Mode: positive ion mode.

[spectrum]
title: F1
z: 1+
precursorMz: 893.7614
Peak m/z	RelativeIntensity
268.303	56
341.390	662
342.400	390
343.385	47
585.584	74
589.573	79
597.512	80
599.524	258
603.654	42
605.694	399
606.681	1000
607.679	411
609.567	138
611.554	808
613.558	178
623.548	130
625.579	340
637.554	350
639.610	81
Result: Tentative composition C56H102NaO6+. A better scan would help confirm this. Eluted at 1690 s.

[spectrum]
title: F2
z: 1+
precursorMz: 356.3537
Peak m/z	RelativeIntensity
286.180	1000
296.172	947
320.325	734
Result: Composition C22H46NO2+; not identified further. Eluted at 1671 s.

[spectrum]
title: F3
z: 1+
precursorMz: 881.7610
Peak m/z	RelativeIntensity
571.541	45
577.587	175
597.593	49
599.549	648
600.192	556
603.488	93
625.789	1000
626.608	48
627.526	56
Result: Composition C55H102NaO6+; not identified further. A better scan would help confirm this. Some main peaks are unassigned, so the spectrum may be mixed. Eluted at 1694 s.

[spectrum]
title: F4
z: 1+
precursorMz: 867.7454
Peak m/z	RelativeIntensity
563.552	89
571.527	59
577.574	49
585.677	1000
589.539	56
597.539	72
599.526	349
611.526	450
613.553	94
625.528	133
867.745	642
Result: Composition C54H100NaO6+; not identified further. A better scan would help confirm this. Eluted at 1683 s.

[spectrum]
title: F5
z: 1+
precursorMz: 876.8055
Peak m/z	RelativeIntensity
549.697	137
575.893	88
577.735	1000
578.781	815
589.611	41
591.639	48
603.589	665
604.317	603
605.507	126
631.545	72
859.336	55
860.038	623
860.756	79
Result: Tentative composition C55H106NO6+. Some main peaks are unassigned, so the spectrum may be mixed. Eluted at 1692 s.

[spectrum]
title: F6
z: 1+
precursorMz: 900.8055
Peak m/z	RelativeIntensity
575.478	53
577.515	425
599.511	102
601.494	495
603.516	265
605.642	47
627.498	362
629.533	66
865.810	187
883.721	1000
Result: Tentative composition C57H106NO6+. A better scan would help confirm this. Some main peaks are unassigned, so the spectrum may be mixed. Eluted at 1681 s.

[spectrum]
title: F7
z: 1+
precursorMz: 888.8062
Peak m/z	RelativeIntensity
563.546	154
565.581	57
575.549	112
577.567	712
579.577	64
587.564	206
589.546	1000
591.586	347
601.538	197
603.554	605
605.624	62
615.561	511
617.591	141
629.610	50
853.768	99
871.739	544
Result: Tentative composition C56H106NO6+. A better scan would help confirm this. Eluted at 1691 s.

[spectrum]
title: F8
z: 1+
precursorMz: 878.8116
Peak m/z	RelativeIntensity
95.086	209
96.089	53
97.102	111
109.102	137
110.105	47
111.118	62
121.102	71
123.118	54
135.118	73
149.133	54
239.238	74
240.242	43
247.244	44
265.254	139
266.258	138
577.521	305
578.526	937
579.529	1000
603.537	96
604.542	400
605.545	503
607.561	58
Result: Tentative composition C55H106NO6+. What was isolated is the M+2 isotope of that ion. Eluted at 1695 s.

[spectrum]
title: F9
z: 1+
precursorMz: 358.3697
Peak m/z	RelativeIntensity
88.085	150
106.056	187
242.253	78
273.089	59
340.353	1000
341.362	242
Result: Tentative composition C22H48NO2+. Some main peaks are unassigned, so the spectrum may be mixed. Eluted at 1691 s.

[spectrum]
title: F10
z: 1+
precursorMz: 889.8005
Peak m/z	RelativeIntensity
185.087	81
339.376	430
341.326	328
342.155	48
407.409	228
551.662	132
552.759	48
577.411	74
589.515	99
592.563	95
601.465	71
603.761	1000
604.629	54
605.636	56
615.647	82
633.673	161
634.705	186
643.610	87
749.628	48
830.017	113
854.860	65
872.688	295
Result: Tentative composition C55H105N2O6+. Another ion of the same compound would help confirm this. Eluted at 1669 s.

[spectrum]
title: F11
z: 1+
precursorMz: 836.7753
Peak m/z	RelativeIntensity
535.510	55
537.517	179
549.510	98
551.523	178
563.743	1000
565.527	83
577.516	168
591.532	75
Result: Tentative composition C52H102NO6+. Eluted at 1687 s.

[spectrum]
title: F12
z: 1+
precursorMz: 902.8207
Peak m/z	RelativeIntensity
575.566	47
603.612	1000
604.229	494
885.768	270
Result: Tentative composition C57H108NO6+. Eluted at 1691 s.
Peaks:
m/z 603.612 C41H79O2+

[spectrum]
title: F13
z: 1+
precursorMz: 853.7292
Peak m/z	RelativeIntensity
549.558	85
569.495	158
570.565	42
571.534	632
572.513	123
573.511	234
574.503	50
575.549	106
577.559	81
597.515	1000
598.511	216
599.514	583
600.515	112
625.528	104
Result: Composition C53H98NaO6+; not identified further. A better scan would help confirm this. Eluted at 1680 s.

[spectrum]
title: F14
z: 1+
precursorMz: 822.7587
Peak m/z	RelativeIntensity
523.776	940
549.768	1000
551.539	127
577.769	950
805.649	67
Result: Tentative composition C51H100NO6+. A better scan would help confirm this. Some main peaks are unassigned, so the spectrum may be mixed. Eluted at 1667 s.

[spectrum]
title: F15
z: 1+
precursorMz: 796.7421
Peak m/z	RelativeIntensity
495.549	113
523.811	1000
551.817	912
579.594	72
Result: Tentative composition C49H98NO6+. Some main peaks are unassigned, so the spectrum may be mixed. Eluted at 1671 s.

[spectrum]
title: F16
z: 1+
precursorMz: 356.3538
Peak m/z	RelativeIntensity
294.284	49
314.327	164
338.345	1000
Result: Composition C22H46NO2+; not identified further. Eluted at 1679 s.

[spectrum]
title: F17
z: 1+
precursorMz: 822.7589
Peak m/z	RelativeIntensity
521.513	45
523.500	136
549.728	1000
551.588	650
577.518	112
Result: Tentative composition C51H100NO6+. Eluted at 1678 s.

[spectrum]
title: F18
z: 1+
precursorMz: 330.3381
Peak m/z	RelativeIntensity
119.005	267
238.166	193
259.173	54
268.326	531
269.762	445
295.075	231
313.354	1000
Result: Tentative composition C20H44NO2+. Some main peaks are unassigned, so the spectrum may be mixed. Eluted at 1668 s.

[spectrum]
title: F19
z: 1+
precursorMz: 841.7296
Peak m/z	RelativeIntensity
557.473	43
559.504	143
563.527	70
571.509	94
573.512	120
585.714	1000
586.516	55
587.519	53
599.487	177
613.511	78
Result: Composition C52H98NaO6+; not identified further. A better scan would help confirm this. Eluted at 1685 s.

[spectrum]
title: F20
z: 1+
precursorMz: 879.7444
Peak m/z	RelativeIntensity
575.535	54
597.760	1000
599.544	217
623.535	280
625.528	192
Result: Composition C55H100NaO6+; not identified further. A better scan would help confirm this. Eluted at 1675 s.

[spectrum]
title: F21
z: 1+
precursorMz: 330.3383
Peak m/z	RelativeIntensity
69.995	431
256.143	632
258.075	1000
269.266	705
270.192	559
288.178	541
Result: Tentative composition C20H44NO2+. Some main peaks are unassigned, so the spectrum may be mixed. Eluted at 1678 s.

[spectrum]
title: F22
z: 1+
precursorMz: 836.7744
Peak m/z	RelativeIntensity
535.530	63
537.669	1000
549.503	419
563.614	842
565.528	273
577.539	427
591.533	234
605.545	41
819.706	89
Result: Tentative composition C52H102NO6+. Eluted at 1679 s.

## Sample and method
Species: Homo sapiens
Instrument: LTQ Orbitrap Velos
Study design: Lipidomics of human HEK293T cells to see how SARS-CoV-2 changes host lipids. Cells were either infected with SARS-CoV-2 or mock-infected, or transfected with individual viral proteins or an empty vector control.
Sample metadata: material: cells; strain: HEK293T; treatment: viral protein NSP5 plasmid; time: 48 h
Data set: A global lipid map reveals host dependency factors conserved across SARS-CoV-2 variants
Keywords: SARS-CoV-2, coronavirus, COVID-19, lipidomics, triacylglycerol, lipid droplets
